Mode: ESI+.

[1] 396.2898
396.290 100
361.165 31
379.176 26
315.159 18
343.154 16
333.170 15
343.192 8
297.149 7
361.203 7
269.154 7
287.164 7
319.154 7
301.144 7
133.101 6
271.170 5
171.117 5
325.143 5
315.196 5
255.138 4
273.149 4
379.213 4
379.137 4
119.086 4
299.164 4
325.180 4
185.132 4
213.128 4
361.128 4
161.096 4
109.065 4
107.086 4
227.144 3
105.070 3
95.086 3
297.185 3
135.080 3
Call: By mass alone: 171.117 C13H15+, 135.080 C9H11O+, 133.101 C10H13+, 119.086 C9H11+, 109.065 C7H9O+, 107.086 C8H11+, 105.070 C8H9+, 95.086 C7H11+. Retention 399 s.

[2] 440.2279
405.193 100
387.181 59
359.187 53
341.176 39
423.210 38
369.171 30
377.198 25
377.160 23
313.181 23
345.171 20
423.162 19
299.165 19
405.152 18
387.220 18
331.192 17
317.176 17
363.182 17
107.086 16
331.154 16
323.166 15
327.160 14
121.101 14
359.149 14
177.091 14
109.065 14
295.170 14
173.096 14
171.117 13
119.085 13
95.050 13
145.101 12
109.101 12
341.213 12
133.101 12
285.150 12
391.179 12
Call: Likely formula C22H30O8 ([M+NH4]+, ion C22H34NO8+). Retention 397 s.

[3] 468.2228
433.182 100
415.169 72
387.179 58 C22H27O6+ (loss of CH7NO3)
451.196 54 C23H31O9+ (loss of NH3)
369.170 45 C22H25O5+ (loss of CH9NO4)
415.215 36
405.193 36
397.158 31
369.207 29
95.086 24 C7H11+
397.208 24
327.159 23 C20H23O4+
157.101 23 C12H13+
341.175 23 C21H25O4+
149.096 22 C10H13O+
373.164 22 C21H25O6+ (loss of C2H9NO3)
351.159 21 C22H23O4+
135.080 20 C9H11O+
391.172 20
173.097 19 C12H13O+
133.101 19 C10H13+
387.219 19
107.086 19 C8H11+
161.096 19 C11H13O+
121.101 19 C9H13+
95.049 19 C6H7O+
109.065 18 C7H9O+
123.080 18 C8H11O+
323.164 18 C21H23O3+
433.229 18
119.086 18 C9H11+
269.154 17 C18H21O2+
355.152 17
351.193 17
295.169 17 C20H23O2+
85.065 16 C5H9O+
Call: Likely formula C23H30O9 ([M+NH4]+, ion C23H34NO9+). (p = 0.96). Retention 381 s.

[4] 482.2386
447.206 100
429.188 94
401.200 70
465.221 66
383.186 57 C23H27O5+ (loss of CH9NO4)
401.157 45
411.177 45
387.182 38 C22H27O6+ (loss of C2H9NO3)
135.081 38 C9H11O+
447.157 38
429.234 36
355.191 36 C22H27O4+
109.065 35 C7H9O+
419.216 35 C19H33NO9+•
341.175 35 C21H25O4+
121.101 33 C9H13+
187.112 32 C13H15O+
107.086 32 C8H11+
365.175 31 C23H25O4+
95.086 31 C7H11+
145.101 30 C11H13+
149.097 30 C10H13O+
173.096 30 C12H13O+
119.086 30 C9H11+
95.049 29 C6H7O+
419.168 28
159.117 28 C12H15+
337.181 28 C22H25O3+
323.165 27 C21H23O3+
369.172 27
83.049 27 C5H7O+
229.122 27 C15H17O2+
191.107 26 C12H15O2+
177.091 26 C11H13O2+
133.101 25 C10H13+
359.186 25 C21H27O5+
Call: The ion is C24H36NO9+. (p = 0.99). Retention 384 s.

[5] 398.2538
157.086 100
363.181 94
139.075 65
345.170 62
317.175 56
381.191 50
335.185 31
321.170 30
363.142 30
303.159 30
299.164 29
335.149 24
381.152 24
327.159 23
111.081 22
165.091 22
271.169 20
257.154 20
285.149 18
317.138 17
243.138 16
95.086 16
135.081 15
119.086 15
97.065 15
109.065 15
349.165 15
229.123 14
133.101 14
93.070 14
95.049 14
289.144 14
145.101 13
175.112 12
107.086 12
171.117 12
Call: By mass alone: 171.117 C13H15+, 165.091 C10H13O2+, 157.086 C8H13O3+, 145.101 C11H13+, 139.075 C8H11O2+, 135.081 C9H11O+, 133.101 C10H13+, 119.086 C9H11+, 111.081 C7H11O+, 109.065 C7H9O+, 107.086 C8H11+, 97.065 C6H9O+, 95.086 C7H11+, 95.049 C6H7O+, 93.070 C7H9+. Retention 410 s.

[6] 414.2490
379.175 100
361.164 59
333.169 48 C19H25O5+ (loss of C2H11NO2)
183.102 44 C10H15O3+
315.159 37 C19H23O4+ (loss of C2H13NO3)
165.091 35 C10H13O2+
397.189 34
351.180 33 C19H27O6+ (loss of C2H9NO)
365.159 29
287.164 28 C18H23O3+
107.086 25 C8H11+
109.065 25 C7H9O+
361.202 24 C21H29O5+ (loss of 2 H2O + NH3)
319.154 24 C18H23O5+ (loss of C3H13NO2)
121.101 23 C9H13+
125.060 23 C7H9O2+
95.085 23 C7H11+
273.149 22
83.049 21 C5H7O+
305.175 20 C18H25O4+
95.049 20 C6H7O+
337.165 18 C18H25O6+ (loss of C3H11NO)
301.143 18 C18H21O4+
269.154 18 C18H21O2+
137.096 17 C9H13O+
175.112 17 C12H15O+
179.107 16 C11H15O2+
143.071 16 C7H11O3+
119.086 15 C9H11+
343.188 15
135.080 15 C9H11O+
133.101 15 C10H13+
161.096 14 C11H13O+
343.157 14
245.154 14
163.112 14 C11H15O+
Call: Likely formula C21H32O7 ([M+NH4]+, ion C21H36NO7+). (p = 0.92). Retention 409 s.

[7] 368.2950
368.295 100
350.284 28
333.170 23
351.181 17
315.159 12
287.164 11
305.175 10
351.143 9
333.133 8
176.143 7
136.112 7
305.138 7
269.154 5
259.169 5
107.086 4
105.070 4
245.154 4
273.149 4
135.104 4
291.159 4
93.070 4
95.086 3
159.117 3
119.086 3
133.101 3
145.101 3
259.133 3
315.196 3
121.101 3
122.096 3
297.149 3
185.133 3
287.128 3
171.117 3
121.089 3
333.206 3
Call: Mass differences fit H2O to 350.284. By mass alone: 171.117 C13H15+, 159.117 C12H15+, 145.101 C11H13+, 136.112 C9H14N+, 133.101 C10H13+, 122.096 C8H12N+, 121.101 C9H13+, 119.086 C9H11+, 107.086 C8H11+, 105.070 C8H9+, 95.086 C7H11+, 93.070 C7H9+. Retention 397 s.

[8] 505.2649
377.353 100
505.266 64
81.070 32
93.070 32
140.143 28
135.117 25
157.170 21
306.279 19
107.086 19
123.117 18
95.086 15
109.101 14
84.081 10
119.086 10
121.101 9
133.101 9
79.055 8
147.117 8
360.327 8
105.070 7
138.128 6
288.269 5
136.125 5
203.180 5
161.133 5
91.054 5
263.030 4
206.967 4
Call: By mass alone: 157.170 C9H21N2+, 147.117 C11H15+, 140.143 C9H18N+, 138.128 C9H16N+, 135.117 C10H15+, 133.101 C10H13+, 123.117 C9H15+, 121.101 C9H13+, 119.086 C9H11+, 109.101 C8H13+, 107.086 C8H11+, 105.070 C8H9+, 95.086 C7H11+, 93.070 C7H9+, 84.081 C5H10N+, 81.070 C6H9+, 79.055 C6H7+. Retention 393 s.

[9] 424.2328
389.197 100 C22H29O6+ (loss of H2O + NH3)
389.158 73
371.186 72 C22H27O5+ (loss of 2 H2O + NH3)
407.169 72
343.191 55 C21H27O4+ (loss of CH7NO3)
361.164 46 C20H25O6+ (loss of C2H9NO)
343.154 38 C20H23O5+ (loss of C2H11NO2)
407.209 36
325.180 34 C21H25O3+ (loss of CH9NO4)
353.175 28 C22H25O4+ (loss of H9NO3)
371.147 28
361.202 26 C21H29O5+ (loss of CH5NO2)
297.149 23 C19H21O3+
297.185 22 C20H25O2+
329.175 21 C20H25O4+ (loss of C2H9NO3)
325.143 20 C20H21O4+ (loss of C2H13NO3)
329.138 20 C19H21O5+ (loss of C3H13NO2)
315.159 20 C19H23O4+
157.101 20 C12H13+
283.169 19 C19H23O2+
347.186 18 C20H27O5+ (loss of C2H7NO2)
145.101 17 C11H13+
311.164 17 C20H23O3+
109.065 16 C7H9O+
121.101 16 C9H13+
95.085 15 C7H11+
269.154 15
161.096 15 C11H13O+
123.081 15 C8H11O+
301.180 15 C19H25O3+
107.086 14 C8H11+
255.138 14
135.081 14 C9H11O+
165.091 14 C10H13O2+
217.122 14 C14H17O2+
283.133 14
Call: Likely formula C22H30O7 ([M+NH4]+, ion C22H34NO7+). (p = 0.89). Retention 407 s.

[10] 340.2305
178.123 100 C11H16NO+
323.149 13
305.175 13
305.139 12
277.144 9
323.186 8
287.164 8
259.133 7
231.138 6
135.080 6 C9H11O+
259.169 5
133.065 4 C9H9O+
Call: Likely formula C19H33NO2S ([M+H]+, ion C19H34NO2S+). This scan alone may not settle the call. (p = 0.84). Retention 408 s.

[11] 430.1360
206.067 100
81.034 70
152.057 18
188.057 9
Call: By mass alone: 81.034 C5H5O+. Retention 382 s.

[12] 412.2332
377.159 100
377.197 68 C21H29O6+ (loss of H2O + NH3)
395.170 66
359.186 65 C21H27O5+ (loss of 2 H2O + NH3)
331.154 62 C19H23O5+ (loss of C2H11NO2)
349.165 60 C19H25O6+ (loss of C2H9NO)
359.148 46
331.191 43 C20H27O4+ (loss of CH7NO3)
313.144 33 C19H21O4+ (loss of C2H13NO3)
313.180 33 C20H25O3+ (loss of CH9NO4)
317.138 29 C18H21O5+ (loss of C3H13NO2)
285.149 28 C18H21O3+
155.107 28 C9H15O2+
303.159 26 C18H23O4+
341.175 25 C21H25O4+ (loss of H9NO3)
363.144 25
131.071 23 C6H11O3+
317.175 23 C19H25O4+ (loss of C2H9NO3)
395.209 22
257.154 21
335.149 21 C18H23O6+ (loss of C3H11NO)
299.164 20 C19H23O3+
289.143 19
285.185 19 C19H25O2+
107.086 19 C8H11+
271.134 19
335.186 19 C19H27O5+ (loss of C2H7NO2)
133.101 17 C10H13+
121.101 17 C9H13+
95.086 16 C7H11+
243.138 16
109.065 16 C7H9O+
271.168 16
119.086 16 C9H11+
159.117 16 C12H15+
145.101 15 C11H13+
Call: Likely formula C21H30O7 ([M+NH4]+, ion C21H34NO7+). (p = 0.94). Retention 403 s.

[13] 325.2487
308.158 100
262.152 85
273.185 75
290.212 58 C18H28NO2+ (loss of H2O + NH3)
255.175 46
272.201 34 C18H26NO+ (loss of 2 H2O + NH3)
121.101 32 C9H13+
325.252 31 C18H33N2O3+ (precursor)
175.112 26 C12H15O+
133.101 26 C10H13+
161.096 23 C11H13O+
261.149 23
147.117 23 C11H15+
237.164 22
95.086 22 C7H11+
145.101 21 C11H13+
307.154 21
109.101 19 C8H13+
291.195 19
119.086 19 C9H11+
159.117 19 C12H15+
93.070 19 C7H9+
171.117 19 C13H15+
135.117 18 C10H15+
209.117 18 C12H17O3+
81.070 17 C6H9+
107.085 17 C8H11+
227.180 17 C17H23+ (loss of CH10N2O3)
105.070 16 C8H9+
189.127 16
237.113 15
123.081 15 C8H11O+
290.148 14
307.190 14
157.101 14 C12H13+
289.180 14
Call: Ion formula probably C18H33N2O3+. This spectrum alone may not be enough to confirm it. (p = 0.61). Retention 405 s.

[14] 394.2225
377.159 100
359.186 90 C21H27O5+ (loss of H2O + NH3)
359.148 74
226.092 69
377.197 56
341.175 54 C21H25O4+ (loss of 2 H2O + NH3)
331.154 54 C19H23O5+ (loss of C2H9NO)
313.180 44 C20H25O3+ (loss of CH7NO3)
331.191 35 C20H27O4+ (loss of CH5NO2)
313.143 35 C19H21O4+ (loss of C2H11NO2)
341.138 28
295.169 23 C20H23O2+ (loss of CH9NO4)
285.149 21 C18H21O3+
171.117 20 C13H15+
244.206 18 C17H26N+
299.164 17 C19H23O3+ (loss of C2H9NO3)
267.139 17 C18H19O2+
208.082 16 C7H14NO6+
295.133 16 C19H19O3+ (loss of C2H13NO3)
285.185 16 C19H25O2+
145.101 15 C11H13+
317.138 15 C18H21O5+ (loss of C3H11NO)
271.133 14
157.101 14 C12H13+
119.086 14 C9H11+
257.154 14 C17H21O2+
269.154 14 C18H21O2+
271.168 14
317.175 14 C19H25O4+ (loss of C2H7NO2)
323.164 14 C21H23O3+ (loss of H9NO3)
236.129 13 C13H18NO3+
133.101 13 C10H13+
303.159 13 C18H23O4+ (loss of C3H9NO2)
173.096 13 C12H13O+
197.132 13 C15H17+
109.065 12 C7H9O+
Call: Likely formula C21H28O6 ([M+NH4]+, ion C21H32NO6+). (p = 0.95). Retention 402 s.

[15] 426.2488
391.175 100
345.169 62 C20H25O5+ (loss of C2H11NO2)
373.164 60
409.186 55
373.202 42 C22H29O5+ (loss of 2 H2O + NH3)
363.181 41 C20H27O6+ (loss of C2H9NO)
327.159 38 C20H23O4+ (loss of C2H13NO3)
391.214 30
331.154 28 C19H23O5+ (loss of C3H13NO2)
355.191 27 C22H27O4+ (loss of H9NO3)
299.164 26 C19H23O3+
377.159 25
345.207 24 C21H29O4+ (loss of CH7NO3)
317.175 23 C19H25O4+
121.065 22 C8H9O+
95.049 22 C6H7O+
107.086 22 C8H11+
327.196 21 C21H27O3+ (loss of CH9NO4)
173.096 21 C12H13O+
355.153 20
285.149 20
121.101 19 C9H13+
243.138 19
133.101 19 C10H13+
217.123 17 C14H17O2+
349.164 17 C19H25O6+ (loss of C3H11NO)
303.159 17
149.096 17 C10H13O+
171.117 16 C13H15+
281.154 16 C19H21O2+
93.070 16 C7H9+
109.101 16 C8H13+
109.065 15 C7H9O+
161.096 15 C11H13O+
313.144 15 C19H21O4+
83.049 15 C5H7O+
Call: Likely formula C22H32O7 ([M+NH4]+, ion C22H36NO7+). (p = 0.88). Retention 400 s.

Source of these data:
Source given for the study: Ocean Environmental Samples
Mass spectrometer: Q Exactive
Method: Q Exactive LC-MS
Study: 220420 PlumesBlooms EnvMetabOrbi
